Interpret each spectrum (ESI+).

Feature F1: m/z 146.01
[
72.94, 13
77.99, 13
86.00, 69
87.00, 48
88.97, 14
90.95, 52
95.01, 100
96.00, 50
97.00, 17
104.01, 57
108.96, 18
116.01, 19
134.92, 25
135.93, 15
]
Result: Reads as inorganic or metal-containing ion. A better scan would help confirm this. Confidence 0.65. Retention 171 s.

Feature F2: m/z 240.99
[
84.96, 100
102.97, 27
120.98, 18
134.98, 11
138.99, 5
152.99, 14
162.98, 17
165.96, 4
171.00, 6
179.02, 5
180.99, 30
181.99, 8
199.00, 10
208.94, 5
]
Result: Reads as inorganic or metal-containing ion. Confidence 0.80. Retention 190 s.

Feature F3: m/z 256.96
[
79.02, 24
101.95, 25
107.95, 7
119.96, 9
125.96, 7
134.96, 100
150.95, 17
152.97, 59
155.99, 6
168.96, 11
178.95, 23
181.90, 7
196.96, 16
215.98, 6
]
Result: Reads as inorganic or metal-containing ion. Confidence 0.80. Retention 146 s.

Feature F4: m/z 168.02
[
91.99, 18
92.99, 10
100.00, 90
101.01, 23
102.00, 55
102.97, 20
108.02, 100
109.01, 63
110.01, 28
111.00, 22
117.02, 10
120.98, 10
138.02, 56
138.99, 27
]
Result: Probably not a sample metabolite as such: magnesium adduct ion, MgC5H8N2OS+. Confidence 0.67. Retention 104 s.

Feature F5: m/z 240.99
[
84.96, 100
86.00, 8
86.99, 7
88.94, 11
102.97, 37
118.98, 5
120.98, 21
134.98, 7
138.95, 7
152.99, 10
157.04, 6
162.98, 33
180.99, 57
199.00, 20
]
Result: Reads as inorganic or metal-containing ion. A better scan would help confirm this. Confidence 0.72. Retention 102 s.

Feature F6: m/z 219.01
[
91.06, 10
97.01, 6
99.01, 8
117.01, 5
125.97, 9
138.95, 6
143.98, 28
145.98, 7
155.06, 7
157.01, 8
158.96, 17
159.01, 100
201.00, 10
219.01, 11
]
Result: Reads as inorganic or metal-containing ion. A better scan would help confirm this. Confidence 0.68. Retention 129 s.

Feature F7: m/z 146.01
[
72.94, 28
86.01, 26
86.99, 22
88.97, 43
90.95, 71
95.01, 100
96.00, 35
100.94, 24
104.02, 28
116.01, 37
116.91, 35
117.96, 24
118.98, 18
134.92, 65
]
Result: Reads as inorganic or metal-containing ion. A better scan would help confirm this. Confidence 0.75. Retention 108 s.

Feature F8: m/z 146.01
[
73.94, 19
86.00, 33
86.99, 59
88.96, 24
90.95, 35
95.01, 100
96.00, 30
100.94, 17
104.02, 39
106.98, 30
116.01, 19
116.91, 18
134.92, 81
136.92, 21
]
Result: Reads as inorganic or metal-containing ion. A better scan would help confirm this. Confidence 0.76. Retention 79 s.

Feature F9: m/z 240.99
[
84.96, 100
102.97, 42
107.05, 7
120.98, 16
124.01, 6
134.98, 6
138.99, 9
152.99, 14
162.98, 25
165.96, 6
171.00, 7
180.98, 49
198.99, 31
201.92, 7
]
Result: Reads as inorganic or metal-containing ion. Confidence 0.80. Retention 153 s.

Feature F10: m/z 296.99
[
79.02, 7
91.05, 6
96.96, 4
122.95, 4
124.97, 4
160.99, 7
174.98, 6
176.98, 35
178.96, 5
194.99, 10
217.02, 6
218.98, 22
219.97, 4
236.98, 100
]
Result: Reads as inorganic or metal-containing ion. Confidence 0.80. Retention 98 s.

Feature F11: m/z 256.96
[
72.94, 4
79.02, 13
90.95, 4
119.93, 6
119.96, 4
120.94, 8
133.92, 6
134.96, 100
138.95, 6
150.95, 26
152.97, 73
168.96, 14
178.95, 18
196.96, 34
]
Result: Reads as inorganic or metal-containing ion. Confidence 0.80. Retention 97 s.

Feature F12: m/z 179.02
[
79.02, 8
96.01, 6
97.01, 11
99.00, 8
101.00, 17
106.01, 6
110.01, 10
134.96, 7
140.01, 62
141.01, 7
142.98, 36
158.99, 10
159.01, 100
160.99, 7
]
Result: Composition C4H12NaO2S2+; not identified further. This ion alone may not settle the call. Retention 113 s.

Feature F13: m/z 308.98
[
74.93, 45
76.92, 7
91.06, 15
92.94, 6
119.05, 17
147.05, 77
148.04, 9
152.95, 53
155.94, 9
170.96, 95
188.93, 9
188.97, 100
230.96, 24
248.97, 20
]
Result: Reads as inorganic or metal-containing ion. Confidence 0.80. Retention 158 s.

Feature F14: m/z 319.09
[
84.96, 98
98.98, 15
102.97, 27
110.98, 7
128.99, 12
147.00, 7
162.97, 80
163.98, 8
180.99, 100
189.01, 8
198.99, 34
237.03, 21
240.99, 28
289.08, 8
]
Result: Likely COC(=O)C(NC(=O)c1cccc(NC=O)c1O)C(C)O (C13H16N2O6, [M+Na]+). Confidence 0.72. Retention 145 s.
Structure candidates for C13H16N2O6 [M+Na]+, most likely first: COC(=O)C(NC(=O)c1cccc(NC=O)c1O)C(C)O: 0.72 | none of these: 0.28

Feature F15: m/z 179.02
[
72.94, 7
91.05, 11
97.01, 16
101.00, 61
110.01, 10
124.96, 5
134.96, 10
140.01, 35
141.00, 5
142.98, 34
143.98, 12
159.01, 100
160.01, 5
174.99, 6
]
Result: Ion formula probably C4H12NaO2S2+. A better scan would help confirm this. Retention 84 s.

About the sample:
Acquired on: Maxis II HD Bruker q-TOF
Study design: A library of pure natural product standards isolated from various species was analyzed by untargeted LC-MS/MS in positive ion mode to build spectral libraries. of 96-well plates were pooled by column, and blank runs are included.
This injection: run type: standard
Data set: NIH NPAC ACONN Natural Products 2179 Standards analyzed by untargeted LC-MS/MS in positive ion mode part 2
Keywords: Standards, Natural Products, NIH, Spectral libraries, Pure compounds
